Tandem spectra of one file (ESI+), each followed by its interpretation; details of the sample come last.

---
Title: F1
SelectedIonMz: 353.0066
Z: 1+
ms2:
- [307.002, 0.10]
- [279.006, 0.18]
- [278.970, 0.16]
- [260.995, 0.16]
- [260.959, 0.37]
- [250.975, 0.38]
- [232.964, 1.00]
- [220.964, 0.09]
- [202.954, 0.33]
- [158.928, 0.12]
Reads as inorganic or metal-containing ion. Confidence 0.65. RT = 36 s

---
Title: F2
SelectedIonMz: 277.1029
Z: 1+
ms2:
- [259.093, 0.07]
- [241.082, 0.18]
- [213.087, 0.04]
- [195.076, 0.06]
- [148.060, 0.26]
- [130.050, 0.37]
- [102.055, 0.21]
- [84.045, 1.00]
Tentatively Glu-glu, NC(CCC(=O)O)C(=O)NC(CCC(=O)O)C(=O)O or a related isomer (C10H16N2O7, [M+H]+). Likely class: Carboxylic acids and derivatives. Confidence 0.51. RT = 40 s.
Candidates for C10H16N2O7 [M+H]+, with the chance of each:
  Glu-glu, NC(CCC(=O)O)C(=O)NC(CCC(=O)O)C(=O)O, p=51%
  .gamma.-Glutamyl-L-glutamic Acid, NC(CCC(=O)NC(CCC(=O)O)C(=O)O)C(=O)O, p=7%
  not listed, p=42%
Fragment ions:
  84.045 C4H6NO+ loss of C6H11NO6
  102.055 C4H8NO2+ loss of C6H9NO5
  130.050 C5H8NO3+ loss of C5H9NO4
  148.060 C5H10NO4+ loss of C5H7NO3
  195.076 C9H11N2O3+ loss of CH6O4
  213.087 C9H13N2O4+ loss of CH2O2 + H2O
  241.082 C10H13N2O5+ loss of 2 H2O
  259.093 C10H15N2O6+ loss of H2O

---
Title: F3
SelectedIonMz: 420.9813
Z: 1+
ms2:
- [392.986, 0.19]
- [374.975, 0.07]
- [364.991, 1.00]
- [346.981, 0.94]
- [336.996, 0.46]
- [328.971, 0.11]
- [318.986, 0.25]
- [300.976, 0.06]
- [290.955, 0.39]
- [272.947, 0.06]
Reads as inorganic or metal-containing ion. Confidence 0.65. RT = 38 s

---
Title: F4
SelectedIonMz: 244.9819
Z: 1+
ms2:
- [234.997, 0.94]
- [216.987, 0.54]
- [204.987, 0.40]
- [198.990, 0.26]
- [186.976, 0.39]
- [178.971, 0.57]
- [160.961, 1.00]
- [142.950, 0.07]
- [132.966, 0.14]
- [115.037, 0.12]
Reads as inorganic or metal-containing ion. Confidence 0.80. RT = 36 s

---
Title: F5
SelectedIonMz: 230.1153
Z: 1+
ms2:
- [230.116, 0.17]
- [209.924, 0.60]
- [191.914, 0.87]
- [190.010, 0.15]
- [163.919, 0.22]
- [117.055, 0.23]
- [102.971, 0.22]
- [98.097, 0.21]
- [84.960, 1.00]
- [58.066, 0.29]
Best ion formula, uncertain: C9H21KNO3+. Another ion of the same compound would help confirm this. Much of the strong signal is not assigned to this ion. RT = 41 s

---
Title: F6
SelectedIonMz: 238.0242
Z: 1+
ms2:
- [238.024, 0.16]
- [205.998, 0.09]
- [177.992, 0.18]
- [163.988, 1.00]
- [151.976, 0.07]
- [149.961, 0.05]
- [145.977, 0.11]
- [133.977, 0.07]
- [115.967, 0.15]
Reads as inorganic or metal-containing ion. Confidence 0.65. RT = 36 s

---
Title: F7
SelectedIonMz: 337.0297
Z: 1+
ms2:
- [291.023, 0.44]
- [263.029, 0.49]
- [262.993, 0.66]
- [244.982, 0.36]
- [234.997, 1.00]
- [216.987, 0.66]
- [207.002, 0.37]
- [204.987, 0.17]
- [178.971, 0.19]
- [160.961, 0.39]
Reads as metal adduct ion. Confidence 0.52. RT = 41 s

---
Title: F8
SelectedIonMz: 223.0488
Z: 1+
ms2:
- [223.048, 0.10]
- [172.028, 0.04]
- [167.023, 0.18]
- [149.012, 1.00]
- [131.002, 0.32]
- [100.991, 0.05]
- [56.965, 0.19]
Probably not a sample metabolite as such: calcium adduct ion, CaC6H15O6+. Confidence 0.86. RT = 41 s

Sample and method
Source: Synechococcus elongatus
Acquired on: Q Exactive HF
Preparation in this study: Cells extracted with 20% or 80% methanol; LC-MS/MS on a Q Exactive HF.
This injection: genotype: wild type; strain: PCC 7942; extract: 80% methanol
Dataset: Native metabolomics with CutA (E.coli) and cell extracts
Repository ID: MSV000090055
